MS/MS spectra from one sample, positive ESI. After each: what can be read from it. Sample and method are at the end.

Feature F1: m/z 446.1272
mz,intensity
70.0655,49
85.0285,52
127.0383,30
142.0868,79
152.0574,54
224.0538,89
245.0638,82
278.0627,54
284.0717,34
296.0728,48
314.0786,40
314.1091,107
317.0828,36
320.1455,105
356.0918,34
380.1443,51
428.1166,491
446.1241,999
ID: Low-mass fragments fit 142.0868 C7H12NO2+, 85.0285 C4H5O2+, 70.0655 C4H8N+. Formula: undetermined. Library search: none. Retention 3.2 min.

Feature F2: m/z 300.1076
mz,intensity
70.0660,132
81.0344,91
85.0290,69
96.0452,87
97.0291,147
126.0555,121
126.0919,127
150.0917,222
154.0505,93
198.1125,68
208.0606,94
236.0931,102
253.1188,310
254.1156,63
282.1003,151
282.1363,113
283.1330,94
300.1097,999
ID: Tentative composition C13H18NO7+. (p = 0.82). Retention 3.2 min.
Annotated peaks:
  300.1097 C13H18NO7+ (precursor)
  236.0931 C12H14NO4+ (CH2O2 + H2O lost)
  208.0606 C10H10NO4+ (C3H8O3 lost)
  198.1125 C10H16NO3+ (C3H2O4 lost)
  154.0505 C7H8NO3+ (C6H10O4 lost)
  150.0917 C9H12NO+ (C4H6O6 lost)
  126.0919 C7H12NO+ (C6H6O6 lost)
  126.0555 C6H8NO2+ (C7H10O5 lost)
  97.0291 C5H5O2+
  96.0452 C5H6NO+
  85.0290 C4H5O2+
  81.0344 C5H5O+
  70.0660 C4H8N+

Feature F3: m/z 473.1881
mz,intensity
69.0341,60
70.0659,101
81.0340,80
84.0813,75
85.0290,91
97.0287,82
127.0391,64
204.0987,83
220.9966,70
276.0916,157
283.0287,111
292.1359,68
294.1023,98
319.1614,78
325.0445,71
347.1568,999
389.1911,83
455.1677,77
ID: Low-mass fragments fit 97.0287 C5H5O2+, 85.0290 C4H5O2+, 84.0813 C5H10N+, 81.0340 C5H5O+, 70.0659 C4H8N+, 69.0341 C4H5O+. Tentative formulas, best first: C19H29N4O10+ 0.10. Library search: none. Retention 3.2 min.

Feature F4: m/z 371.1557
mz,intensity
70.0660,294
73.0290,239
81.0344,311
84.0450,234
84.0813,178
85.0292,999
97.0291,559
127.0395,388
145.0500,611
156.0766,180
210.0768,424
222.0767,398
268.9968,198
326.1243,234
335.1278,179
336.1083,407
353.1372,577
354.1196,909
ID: Low-mass fragments fit 127.0395 C6H7O3+, 97.0291 C5H5O2+, 85.0292 C4H5O2+, 84.0813 C5H10N+, 84.0450 C4H6NO+, 81.0344 C5H5O+, 73.0290 C3H5O2+, 70.0660 C4H8N+. Commonly read as 84.0813 (lysine or pipecolate immonium), 84.0450 (glutamate or glutamine fragment), 70.0660 (proline immonium), though other structures fit. Tentative formulas, best first: C15H23N4O7+ 0.48. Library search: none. Retention 3.2 min.

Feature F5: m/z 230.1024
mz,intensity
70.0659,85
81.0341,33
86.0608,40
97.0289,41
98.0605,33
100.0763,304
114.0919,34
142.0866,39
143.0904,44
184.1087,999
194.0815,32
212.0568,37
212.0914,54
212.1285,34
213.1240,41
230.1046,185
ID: Tentative composition C10H16NO5+. Another ion of the same compound would help confirm this. Retention 3.2 min.

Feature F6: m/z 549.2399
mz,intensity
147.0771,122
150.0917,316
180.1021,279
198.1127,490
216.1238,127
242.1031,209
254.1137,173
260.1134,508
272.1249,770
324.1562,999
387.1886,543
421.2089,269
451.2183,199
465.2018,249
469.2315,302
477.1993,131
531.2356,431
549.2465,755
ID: Losses from the precursor: C6H10O5 to 387.1886. Low-mass fragments fit 150.0917 C9H12NO+, 147.0771 C5H11N2O3+. Tentative formulas, best first: C22H37N4O12+ 0.25. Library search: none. Retention 3.2 min.

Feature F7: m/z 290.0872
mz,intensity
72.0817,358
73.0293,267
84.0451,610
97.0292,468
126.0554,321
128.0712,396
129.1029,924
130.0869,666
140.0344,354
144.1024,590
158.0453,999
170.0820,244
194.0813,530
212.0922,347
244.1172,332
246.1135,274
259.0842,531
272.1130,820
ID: Losses from the precursor: C5H8O4 to 158.0453. Low-mass fragments fit 170.0820 C8H12NO3+, 144.1024 C7H14NO2+, 140.0344 C6H6NO3+, 130.0869 C6H12NO2+, 128.0712 C6H10NO2+, 126.0554 C6H8NO2+, 97.0292 C5H5O2+, 84.0451 C4H6NO+, 73.0293 C3H5O2+, 72.0817 C4H10N+. Commonly read as 84.0451 (glutamate or glutamine fragment), though other structures fit. Formula: undetermined. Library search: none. Retention 3.3 min.

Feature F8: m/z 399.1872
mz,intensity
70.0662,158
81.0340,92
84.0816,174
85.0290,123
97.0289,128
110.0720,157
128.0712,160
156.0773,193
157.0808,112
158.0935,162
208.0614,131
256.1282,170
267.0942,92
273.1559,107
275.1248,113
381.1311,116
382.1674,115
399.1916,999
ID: Tentative composition C17H27N4O7+. (p = 0.57). Retention 3.3 min.
Annotated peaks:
  399.1916 C17H27N4O7+ (precursor)
  275.1248 C11H19N2O6+ (C6H8N2O lost)
  273.1559 C11H21N4O4+ (C6H6O3 lost)
  267.0942 C7H15N4O7+ (C10H12 lost)
  208.0614 C10H10NO4+ (C7H17N3O3 lost)
  158.0935 C6H12N3O2+
  156.0773 C6H10N3O2+
  128.0712 C6H10NO2+
  110.0720 C5H8N3+
  97.0289 C5H5O2+
  85.0290 C4H5O2+
  84.0816 C5H10N+
  81.0340 C5H5O+
  70.0662 C4H8N+

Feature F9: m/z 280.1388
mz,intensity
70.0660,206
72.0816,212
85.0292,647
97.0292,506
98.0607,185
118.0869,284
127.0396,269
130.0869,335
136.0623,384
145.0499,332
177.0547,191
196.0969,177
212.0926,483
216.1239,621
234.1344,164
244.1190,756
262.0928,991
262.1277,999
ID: Ion C11H22NO7+, likely [M+H]+ of C11H21NO7; structure open. (p = 0.73). Retention 3.2 min.
Annotated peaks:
  244.1190 C11H18NO5+ (2 H2O lost)
  234.1344 C10H20NO5+ (CH2O2 lost)
  216.1239 C10H18NO4+ (CH2O2 + H2O lost)
  212.0926 C10H14NO4+ (CH8O3 lost)
  196.0969 C10H14NO3+ (CH8O4 lost)
  177.0547 C10H9O3+ (CH13NO4 lost)
  145.0499 C6H9O4+ (C5H13NO3 lost)
  130.0869 C6H12NO2+ (C5H10O5 lost)
  127.0396 C6H7O3+ (C5H15NO4 lost)
  118.0869 C5H12NO2+ (C6H10O5 lost)
  98.0607 C5H8NO+ (C6H14O6 lost)
  97.0292 C5H5O2+ (C6H17NO5 lost)
  85.0292 C4H5O2+ (C7H17NO5 lost)
  72.0816 C4H10N+
  70.0660 C4H8N+

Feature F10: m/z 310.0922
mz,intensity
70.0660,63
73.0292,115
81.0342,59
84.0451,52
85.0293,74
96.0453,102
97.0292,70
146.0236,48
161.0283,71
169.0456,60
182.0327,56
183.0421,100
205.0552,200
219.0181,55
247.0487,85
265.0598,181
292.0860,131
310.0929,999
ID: Tentative composition C14H16NO7+. Retention 3.2 min.

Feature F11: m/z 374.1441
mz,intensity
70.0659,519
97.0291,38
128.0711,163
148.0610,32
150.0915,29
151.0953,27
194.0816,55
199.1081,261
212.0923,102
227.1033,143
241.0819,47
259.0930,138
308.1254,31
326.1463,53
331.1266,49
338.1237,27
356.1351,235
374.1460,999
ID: Losses from the precursor: H2O to 356.1351, C6H10O5 to 212.0923, C6H12O6 to 194.0816. Low-mass fragments fit 148.0610 C5H10NO4+, 128.0711 C6H10NO2+, 97.0291 C5H5O2+, 70.0659 C4H8N+. Commonly read as 70.0659 (proline immonium), though other structures fit. Formula: undetermined. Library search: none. Retention 3.3 min.

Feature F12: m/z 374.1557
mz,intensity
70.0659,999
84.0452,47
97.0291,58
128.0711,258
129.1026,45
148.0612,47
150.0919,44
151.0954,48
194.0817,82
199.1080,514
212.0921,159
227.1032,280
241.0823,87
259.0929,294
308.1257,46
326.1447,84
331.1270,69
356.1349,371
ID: Low-mass fragments fit 128.0711 C6H10NO2+, 97.0291 C5H5O2+, 70.0659 C4H8N+. Commonly read as 70.0659 (proline immonium), though other structures fit. Formula: undetermined. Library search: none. Retention 3.3 min.

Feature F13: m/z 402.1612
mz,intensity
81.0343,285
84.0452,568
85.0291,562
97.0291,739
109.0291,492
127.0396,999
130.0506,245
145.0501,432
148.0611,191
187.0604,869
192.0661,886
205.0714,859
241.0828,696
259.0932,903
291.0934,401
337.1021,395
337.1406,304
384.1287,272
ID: Low-mass fragments fit 148.0611 C5H10NO4+, 130.0506 C5H8NO3+, 127.0396 C6H7O3+, 109.0291 C6H5O2+, 97.0291 C5H5O2+, 85.0291 C4H5O2+, 84.0452 C4H6NO+, 81.0343 C5H5O+. Commonly read as 84.0452 (glutamate or glutamine fragment), though other structures fit. Formula: undetermined. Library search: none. Retention 3.2 min.

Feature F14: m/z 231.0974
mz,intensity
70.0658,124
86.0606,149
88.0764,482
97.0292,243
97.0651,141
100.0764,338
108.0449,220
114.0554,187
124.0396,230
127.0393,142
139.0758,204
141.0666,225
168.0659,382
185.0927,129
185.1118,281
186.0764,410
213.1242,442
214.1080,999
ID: Tentative composition C9H15N2O5+. Another ion of the same compound would help confirm this. (p = 0.54). Retention 3.2 min.
Annotated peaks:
  186.0764 C8H12NO4+ (CH3NO lost)
  185.0927 C8H13N2O3+ (CH2O2 lost)
  168.0659 C8H10NO3+ (CH5NO2 lost)
  141.0666 C6H9N2O2+ (C3H6O3 lost)
  139.0758 C8H11O2+ (CH4N2O3 lost)
  127.0393 C6H7O3+ (C3H8N2O2 lost)
  124.0396 C6H6NO2+ (C3H9NO3 lost)
  114.0554 C5H8NO2+ (C4H7NO3 lost)
  108.0449 C6H6NO+ (C3H9NO4 lost)
  100.0764 C5H10NO+ (C4H5NO4 lost)
  97.0651 C6H9O+ (C3H6N2O4 lost)
  97.0292 C5H5O2+ (C4H10N2O3 lost)
  88.0764 C4H10NO+ (C5H5NO4 lost)
  86.0606 C4H8NO+ (C5H7NO4 lost)
  70.0658 C4H8N+ (C5H7NO5 lost)

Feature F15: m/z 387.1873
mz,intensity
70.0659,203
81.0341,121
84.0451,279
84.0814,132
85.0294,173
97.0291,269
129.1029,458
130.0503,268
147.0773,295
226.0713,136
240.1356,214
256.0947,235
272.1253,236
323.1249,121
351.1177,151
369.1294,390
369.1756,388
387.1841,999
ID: Low-mass fragments fit 147.0773 C5H11N2O3+, 130.0503 C5H8NO3+, 129.1029 C6H13N2O+, 97.0291 C5H5O2+, 85.0294 C4H5O2+, 84.0814 C5H10N+, 84.0451 C4H6NO+, 81.0341 C5H5O+, 70.0659 C4H8N+. Commonly read as 84.0814 (lysine or pipecolate immonium), 84.0451 (glutamate or glutamine fragment), 70.0659 (proline immonium), though other structures fit. Formula: undetermined. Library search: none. Retention 3.3 min.

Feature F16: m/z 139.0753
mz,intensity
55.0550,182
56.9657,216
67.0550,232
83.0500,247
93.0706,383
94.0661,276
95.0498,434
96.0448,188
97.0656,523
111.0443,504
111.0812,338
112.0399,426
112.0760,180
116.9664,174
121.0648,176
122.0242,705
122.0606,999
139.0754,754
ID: The ion is C8H11O2+. Retention 3.3 min.

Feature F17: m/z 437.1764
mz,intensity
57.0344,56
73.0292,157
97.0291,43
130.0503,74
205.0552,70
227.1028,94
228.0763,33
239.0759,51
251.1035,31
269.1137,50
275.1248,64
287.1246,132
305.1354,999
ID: Ion C17H29N2O11+, likely [M+H]+ of C17H28N2O11; structure open. (p = 0.70). Retention 3.3 min.
Annotated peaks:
  305.1354 C12H21N2O7+ (C5H8O4 lost)
  287.1246 C12H19N2O6+ (C5H10O5 lost)
  275.1248 C11H19N2O6+ (C6H10O5 lost)
  269.1137 C12H17N2O5+ (C5H12O6 lost)
  227.1028 C10H15N2O4+
  130.0503 C5H8NO3+
  97.0291 C5H5O2+
  73.0292 C3H5O2+
  57.0344 C3H5O+

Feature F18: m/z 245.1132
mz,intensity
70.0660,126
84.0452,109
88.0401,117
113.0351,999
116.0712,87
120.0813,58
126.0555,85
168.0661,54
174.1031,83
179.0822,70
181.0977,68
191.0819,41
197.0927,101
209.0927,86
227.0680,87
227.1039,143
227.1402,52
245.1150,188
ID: The ion is C10H17N2O5+. A better scan would help confirm this. (p = 0.96). Retention 3.2 min.
Annotated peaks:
  245.1150 C10H17N2O5+ (precursor)
  227.1039 C10H15N2O4+ (H2O lost)
  209.0927 C10H13N2O3+ (2 H2O lost)
  197.0927 C9H13N2O3+ (CH4O2 lost)
  191.0819 C10H11N2O2+ (3 H2O lost)
  181.0977 C9H13N2O2+ (CH2O2 + H2O lost)
  179.0822 C9H11N2O2+ (CH6O3 lost)
  168.0661 C8H10NO3+ (C2H7NO2 lost)
  126.0555 C6H8NO2+ (C4H9NO3 lost)
  120.0813 C8H10N+ (C2H7NO5 lost)
  116.0712 C5H10NO2+ (C5H7NO3 lost)
  113.0351 C4H5N2O2+ (C6H12O3 lost)
  88.0401 C3H6NO2+ (C7H11NO3 lost)
  84.0452 C4H6NO+ (C6H11NO4 lost)
  70.0660 C4H8N+ (C6H9NO5 lost)

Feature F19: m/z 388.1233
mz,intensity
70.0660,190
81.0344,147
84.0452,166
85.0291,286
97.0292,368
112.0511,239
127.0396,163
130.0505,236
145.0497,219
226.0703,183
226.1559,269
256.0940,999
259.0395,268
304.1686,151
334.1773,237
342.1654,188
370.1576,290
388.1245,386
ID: Low-mass fragments fit 130.0505 C5H8NO3+, 127.0396 C6H7O3+, 112.0511 C4H6N3O+, 97.0292 C5H5O2+, 85.0291 C4H5O2+, 84.0452 C4H6NO+, 81.0344 C5H5O+, 70.0660 C4H8N+. Commonly read as 84.0452 (glutamate or glutamine fragment), 70.0660 (proline immonium), though other structures fit. Formula: undetermined. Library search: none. Retention 3.2 min.

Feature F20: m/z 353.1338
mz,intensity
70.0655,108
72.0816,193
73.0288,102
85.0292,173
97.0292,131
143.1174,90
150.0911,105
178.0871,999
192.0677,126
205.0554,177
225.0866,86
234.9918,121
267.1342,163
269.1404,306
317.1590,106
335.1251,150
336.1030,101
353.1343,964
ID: Losses from the precursor: H2O to 335.1251, C3H2O3 to 267.1342. Tentative formulas, best first: C16H21N2O7+ 0.66. The first would be C16H20N2O7 as [M+H]+. Assuming C16H21N2O7+: fragment formulas: 335.1251 C16H19N2O6+, 269.1404 C14H21O5+, 267.1342 C13H19N2O4+, 178.0871 C10H12NO2+, 150.0911 C9H12NO+, 97.0292 C5H5O2+, 85.0292 C4H5O2+, 73.0288 C3H5O2+, 72.0816 C4H10N+, 70.0655 C4H8N+. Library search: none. Retention 3.2 min.

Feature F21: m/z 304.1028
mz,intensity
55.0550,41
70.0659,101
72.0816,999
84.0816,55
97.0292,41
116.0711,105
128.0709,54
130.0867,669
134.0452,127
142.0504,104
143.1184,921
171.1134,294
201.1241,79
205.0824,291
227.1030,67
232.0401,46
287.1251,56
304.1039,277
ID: Losses from the precursor: C6H10O5 to 142.0504. Low-mass fragments fit 142.0504 C6H8NO3+, 130.0867 C6H12NO2+, 128.0709 C6H10NO2+, 116.0711 C5H10NO2+, 84.0816 C5H10N+, 72.0816 C4H10N+, 70.0659 C4H8N+. Formula: undetermined. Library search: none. Retention 3.2 min.

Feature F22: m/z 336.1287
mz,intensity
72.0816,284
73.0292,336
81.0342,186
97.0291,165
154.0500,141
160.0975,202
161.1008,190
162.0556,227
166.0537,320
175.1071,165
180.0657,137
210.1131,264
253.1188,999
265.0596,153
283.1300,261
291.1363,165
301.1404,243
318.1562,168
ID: Losses from the precursor: C6H8O6 to 160.0975. Low-mass fragments fit 160.0975 C7H14NO3+, 97.0291 C5H5O2+, 81.0342 C5H5O+, 73.0292 C3H5O2+, 72.0816 C4H10N+. Formula: undetermined. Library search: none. Retention 3.3 min.

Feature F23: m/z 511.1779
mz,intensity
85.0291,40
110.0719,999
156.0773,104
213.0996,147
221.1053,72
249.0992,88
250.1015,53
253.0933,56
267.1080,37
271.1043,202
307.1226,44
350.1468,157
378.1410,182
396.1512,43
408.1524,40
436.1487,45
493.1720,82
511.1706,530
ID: Low-mass fragments fit 156.0773 C6H10N3O2+, 110.0719 C5H8N3+. Commonly read as 110.0719 (histidine immonium), though other structures fit. Formula: undetermined. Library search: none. Retention 3.3 min.

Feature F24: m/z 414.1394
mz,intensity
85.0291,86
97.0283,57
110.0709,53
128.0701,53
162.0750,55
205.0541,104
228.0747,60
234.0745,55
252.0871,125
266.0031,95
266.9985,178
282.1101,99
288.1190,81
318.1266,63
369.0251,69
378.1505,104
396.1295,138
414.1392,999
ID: Losses from the precursor: C6H10O5 to 252.0871. Low-mass fragments fit 85.0291 C4H5O2+. Formula: undetermined. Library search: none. Retention 3.3 min.

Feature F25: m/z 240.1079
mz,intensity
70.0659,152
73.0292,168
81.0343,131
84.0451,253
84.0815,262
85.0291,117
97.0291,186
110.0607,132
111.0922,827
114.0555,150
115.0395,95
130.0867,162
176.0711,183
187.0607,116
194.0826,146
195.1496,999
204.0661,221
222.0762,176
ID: Tentative composition C8H18NO7+. A better scan would help confirm this. Retention 3.2 min.

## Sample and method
Source given for the study: cereal vinegar sediment (food)
Instrument: Q Exactive HF-X
Run details: extract: 80% methanol; method: positive mode, HSS T3, Q Exactive HF-X; material: cereal vinegar sediment
Title: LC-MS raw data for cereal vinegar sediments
